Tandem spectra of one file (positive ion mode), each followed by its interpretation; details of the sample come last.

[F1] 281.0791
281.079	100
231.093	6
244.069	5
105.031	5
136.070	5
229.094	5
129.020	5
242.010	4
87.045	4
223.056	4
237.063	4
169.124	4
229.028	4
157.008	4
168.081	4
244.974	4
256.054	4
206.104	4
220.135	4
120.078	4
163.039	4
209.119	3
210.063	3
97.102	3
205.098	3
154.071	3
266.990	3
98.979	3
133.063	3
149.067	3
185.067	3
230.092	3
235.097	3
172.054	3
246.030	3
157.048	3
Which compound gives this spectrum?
Best ion formula, uncertain: C15H14NaO4+. A better scan would help confirm this. RT 1.0 min.

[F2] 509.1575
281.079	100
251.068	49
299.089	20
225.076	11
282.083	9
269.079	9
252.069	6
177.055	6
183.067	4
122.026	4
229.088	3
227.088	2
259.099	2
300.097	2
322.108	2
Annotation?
Unknown. RT 1.0 min.

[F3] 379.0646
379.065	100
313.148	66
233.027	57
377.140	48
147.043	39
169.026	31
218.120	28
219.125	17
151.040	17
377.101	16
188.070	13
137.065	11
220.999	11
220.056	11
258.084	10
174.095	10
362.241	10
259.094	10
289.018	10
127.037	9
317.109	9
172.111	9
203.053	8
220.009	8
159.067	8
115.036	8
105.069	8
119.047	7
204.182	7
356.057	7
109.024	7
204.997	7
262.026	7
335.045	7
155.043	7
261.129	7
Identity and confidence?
Best ion formula, uncertain: C15H16NaO10+. A better scan would help confirm this. RT 1.0 min.

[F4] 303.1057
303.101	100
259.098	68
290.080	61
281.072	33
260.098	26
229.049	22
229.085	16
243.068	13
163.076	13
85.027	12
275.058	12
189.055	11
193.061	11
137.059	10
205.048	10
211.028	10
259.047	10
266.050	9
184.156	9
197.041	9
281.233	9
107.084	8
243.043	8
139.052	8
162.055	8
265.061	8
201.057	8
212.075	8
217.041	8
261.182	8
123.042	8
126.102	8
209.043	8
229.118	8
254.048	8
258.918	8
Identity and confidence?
Neutral losses: C6H12O6 to 123.042. RT 1.0 min.

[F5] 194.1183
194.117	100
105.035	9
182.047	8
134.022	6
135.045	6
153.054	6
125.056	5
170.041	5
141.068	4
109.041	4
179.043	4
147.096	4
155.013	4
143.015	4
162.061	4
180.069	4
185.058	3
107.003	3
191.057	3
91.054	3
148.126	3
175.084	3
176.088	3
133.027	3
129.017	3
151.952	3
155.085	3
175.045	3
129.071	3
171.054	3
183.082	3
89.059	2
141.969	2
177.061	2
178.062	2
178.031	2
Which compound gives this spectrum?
Best ion formula, uncertain: C11H16NO2+. A better scan would help confirm this. RT 1.0 min.

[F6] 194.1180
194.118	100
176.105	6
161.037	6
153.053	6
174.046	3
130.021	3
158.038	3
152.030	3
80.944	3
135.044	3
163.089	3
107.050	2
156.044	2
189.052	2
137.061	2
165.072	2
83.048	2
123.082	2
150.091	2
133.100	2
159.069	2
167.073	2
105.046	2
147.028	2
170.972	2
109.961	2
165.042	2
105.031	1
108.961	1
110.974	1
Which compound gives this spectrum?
Best ion formula, uncertain: C11H16NO2+. RT 1.0 min.

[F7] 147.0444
147.045	100	C9H7O2+ (precursor)
119.050	52	C8H7O+ (CO lost)
118.065	19
91.055	17
128.050	11
126.097	5
130.050	4
106.046	4
129.053	4
136.956	3
101.071	3
129.137	3
130.025	3
118.943	3
118.040	3
102.945	2
Best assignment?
The ion is C9H7O2+. A better scan would help confirm this. Confidence 0.98. RT 1.1 min.

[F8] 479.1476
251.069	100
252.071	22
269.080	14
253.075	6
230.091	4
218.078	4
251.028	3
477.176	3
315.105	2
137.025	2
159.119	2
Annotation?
The ion is C28H24NaO6+. RT 1.1 min.

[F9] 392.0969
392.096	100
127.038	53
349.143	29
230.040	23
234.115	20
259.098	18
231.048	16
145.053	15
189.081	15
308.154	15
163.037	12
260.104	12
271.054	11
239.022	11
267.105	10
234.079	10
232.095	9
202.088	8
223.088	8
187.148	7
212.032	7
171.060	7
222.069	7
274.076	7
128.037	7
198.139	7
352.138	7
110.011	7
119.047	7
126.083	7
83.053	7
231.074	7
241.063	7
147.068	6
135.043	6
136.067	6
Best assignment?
Best ion formula, uncertain: C16H19NNaO9+. A better scan would help confirm this. RT 1.1 min.

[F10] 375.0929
127.039	100	C6H7O3+
147.044	52	C9H7O2+
375.094	15	C15H19O11+ (precursor)
151.038	14	C8H7O3+
128.042	13
163.038	13
85.031	10
105.035	10
231.051	9	C9H11O7+
289.053	9
199.062	8
373.114	7
119.049	6	C8H7O+
373.169	5
136.063	5
356.195	5
179.070	4	C10H11O3+
258.081	4
201.156	4
112.082	4
272.078	4
195.136	4
145.052	4
233.150	4
259.099	4
361.054	4
138.087	4
148.062	4
174.086	4
328.154	3
135.044	3
171.042	3
163.070	3
159.032	3
354.120	3
84.053	3
What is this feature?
Best ion formula, uncertain: C15H19O11+. Confidence 0.58. RT 1.1 min.

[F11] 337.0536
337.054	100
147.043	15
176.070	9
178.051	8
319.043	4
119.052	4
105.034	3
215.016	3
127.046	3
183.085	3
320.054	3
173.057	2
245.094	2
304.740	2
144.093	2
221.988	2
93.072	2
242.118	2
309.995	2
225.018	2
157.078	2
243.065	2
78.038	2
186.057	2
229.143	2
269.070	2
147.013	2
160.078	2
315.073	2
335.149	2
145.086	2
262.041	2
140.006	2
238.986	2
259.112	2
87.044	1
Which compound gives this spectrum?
Best ion formula, uncertain: C13H14NaO9+. A better scan would help confirm this. RT 1.1 min.

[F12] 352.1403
352.140	100	C17H22NO7+ (precursor)
190.087	53	C11H12NO2+
192.067	19
191.089	7
160.073	5
147.044	5	C9H7O2+
144.079	4
350.139	4
178.049	3	C9H8NO3+
193.050	3	C10H9O4+
97.031	3
293.070	2
87.008	2
127.037	2
193.072	2
189.110	2
177.047	2
85.030	2
145.053	2
217.047	2
229.050	2
191.042	2
234.053	2
249.065	1
157.059	1
185.021	1
117.034	1
322.187	1
349.073	1
262.107	1
109.030	1
145.029	1
225.034	1
243.107	1
83.050	1
181.085	1
Best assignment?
Best ion formula, uncertain: C17H22NO7+. A better scan would help confirm this. Confidence 0.56. RT 1.1 min.

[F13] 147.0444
147.044	100	C9H7O2+ (precursor)
119.049	32	C8H7O+ (CO lost)
118.065	22
128.049	11
91.054	10	C7H7+ (C2O2 lost)
117.056	3
118.038	2
130.051	2
144.185	2
89.038	1
105.997	1
117.032	1
90.044	1
145.097	1
124.016	1
What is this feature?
The ion is C9H7O2+. A better scan would help confirm this. Confidence 0.95. RT 1.1 min.

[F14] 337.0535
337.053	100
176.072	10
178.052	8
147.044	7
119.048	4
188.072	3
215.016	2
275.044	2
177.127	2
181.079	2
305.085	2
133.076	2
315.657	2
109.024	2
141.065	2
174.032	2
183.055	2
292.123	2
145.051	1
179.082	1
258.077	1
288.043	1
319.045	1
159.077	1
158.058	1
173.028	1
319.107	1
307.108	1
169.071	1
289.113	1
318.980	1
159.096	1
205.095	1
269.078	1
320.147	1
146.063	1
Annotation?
Best ion formula, uncertain: C13H14NaO9+. A better scan would help confirm this. RT 1.1 min.

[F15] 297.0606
105.033	100	C7H5O+
136.064	16
106.037	11
175.038	6	C10H7O3+
231.111	6
163.039	4	C9H7O3+
186.109	4
295.149	4
151.042	4
107.084	3
273.063	3
145.031	3
193.106	3
77.039	3
101.023	3
230.089	3
146.051	3
142.032	2
144.083	2
191.084	2
241.090	2
277.099	2
235.131	2
262.073	2
125.033	2
139.003	2
141.021	2
193.073	2
218.083	2
231.082	2
What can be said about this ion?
Best ion formula, uncertain: C13H13O8+. Confidence 0.59. RT 1.2 min.

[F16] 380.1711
380.170	100	C19H26NO7+ (precursor)
220.117	32	C9H18NO5+
218.117	32	C13H16NO2+
233.026	11
174.091	10	C11H12NO+
313.146	8
202.109	8
147.045	6	C9H7O2+
202.086	5	C12H12NO2+
200.109	5
90.054	5	C3H8NO2+
252.073	5
219.122	5
228.101	4	C14H14NO2+
362.254	4
336.147	3
222.075	3	C11H12NO4+
85.030	3
81.033	2	C5H5O+
97.028	2	C5H5O2+
188.058	2
221.131	2
192.052	2
172.115	2
257.083	2
205.101	2	C16H13+
378.250	2
215.021	2
169.026	2
203.107	2	C13H15O2+
229.090	2
127.037	2
145.051	2
234.152	2
294.162	2
136.063	1
Annotation?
Best ion formula, uncertain: C19H26NO7+. A better scan would help confirm this. Confidence 0.79. RT 1.2 min.

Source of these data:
Sample origin: Citrus sinensis
MS platform: maXis 4G
Preparation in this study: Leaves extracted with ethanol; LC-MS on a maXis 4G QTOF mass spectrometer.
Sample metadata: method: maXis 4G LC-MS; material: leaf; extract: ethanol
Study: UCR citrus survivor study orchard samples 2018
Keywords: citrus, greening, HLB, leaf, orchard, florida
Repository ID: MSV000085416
